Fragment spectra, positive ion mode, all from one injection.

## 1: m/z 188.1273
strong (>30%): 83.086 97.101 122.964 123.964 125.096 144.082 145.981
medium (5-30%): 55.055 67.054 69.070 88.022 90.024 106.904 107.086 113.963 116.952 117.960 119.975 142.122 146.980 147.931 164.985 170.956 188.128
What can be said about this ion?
The ion is C9H18NO3+. Much of the strong signal is not assigned to this ion. Eluted at 7.8 min.

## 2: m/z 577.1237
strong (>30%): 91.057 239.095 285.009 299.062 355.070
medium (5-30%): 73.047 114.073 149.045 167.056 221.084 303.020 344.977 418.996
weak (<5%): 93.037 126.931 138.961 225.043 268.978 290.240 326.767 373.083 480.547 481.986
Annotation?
Reads as siloxane background ion. Eluted at 9.6 min.

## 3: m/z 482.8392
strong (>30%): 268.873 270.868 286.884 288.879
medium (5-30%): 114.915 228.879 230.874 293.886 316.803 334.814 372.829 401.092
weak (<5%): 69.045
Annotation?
Reads as inorganic or metal-containing ion. Eluted at 12.0 min.

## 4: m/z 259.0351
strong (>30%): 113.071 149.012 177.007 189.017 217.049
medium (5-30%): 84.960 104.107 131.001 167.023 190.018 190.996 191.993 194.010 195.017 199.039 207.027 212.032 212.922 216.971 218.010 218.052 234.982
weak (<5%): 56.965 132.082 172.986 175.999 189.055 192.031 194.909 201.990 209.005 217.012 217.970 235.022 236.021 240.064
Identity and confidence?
No annotation. Eluted at 12.1 min.

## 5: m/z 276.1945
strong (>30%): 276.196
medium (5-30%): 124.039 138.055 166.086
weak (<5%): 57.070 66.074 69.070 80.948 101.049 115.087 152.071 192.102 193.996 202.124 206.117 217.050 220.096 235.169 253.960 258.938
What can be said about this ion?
Ion C17H26NO2+, likely [M+H]+ of C17H25NO2; structure open. Eluted at 6.9 min.
Possible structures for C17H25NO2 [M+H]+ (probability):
CCC1Oc2cc[nH]c(=O)c2C2C(C)CC(C)CC12C (20%)
CC1CC(C)C2c3c(ccn(O)c3=O)CC(C)C2(C)C1 (9%)
other (71%)

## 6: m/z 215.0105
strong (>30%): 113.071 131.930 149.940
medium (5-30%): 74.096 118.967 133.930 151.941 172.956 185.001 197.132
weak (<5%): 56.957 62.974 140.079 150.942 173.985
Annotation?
Reads as inorganic or metal-containing ion. Eluted at 8.1 min.

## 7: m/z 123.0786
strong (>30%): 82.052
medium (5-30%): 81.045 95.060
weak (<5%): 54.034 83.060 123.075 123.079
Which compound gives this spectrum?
By mass alone: 95.060 C5H7N2+, 81.045 C4H5N2+. Eluted at 9.6 min.

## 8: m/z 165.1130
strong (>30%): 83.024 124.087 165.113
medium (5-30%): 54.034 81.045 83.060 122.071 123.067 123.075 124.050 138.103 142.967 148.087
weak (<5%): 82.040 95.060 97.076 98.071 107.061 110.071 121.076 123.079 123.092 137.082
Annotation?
The ion is C8H13N4+. This scan alone may not settle the call. Eluted at 9.2 min.

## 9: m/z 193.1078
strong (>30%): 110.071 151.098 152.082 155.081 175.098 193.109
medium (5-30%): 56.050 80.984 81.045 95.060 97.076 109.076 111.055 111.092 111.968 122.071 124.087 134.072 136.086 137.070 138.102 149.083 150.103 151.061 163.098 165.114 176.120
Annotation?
The ion is C9H13N4O+. Eluted at 8.5 min.

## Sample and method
Organism or sample type: Equus quagga boehmi
MS platform: Q Exactive
Extract: 50% methanol
Material: feces
Method: LC-MS/MS, Q Exactive, DDA
Data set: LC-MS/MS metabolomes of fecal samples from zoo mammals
Tags: Feces
Accession: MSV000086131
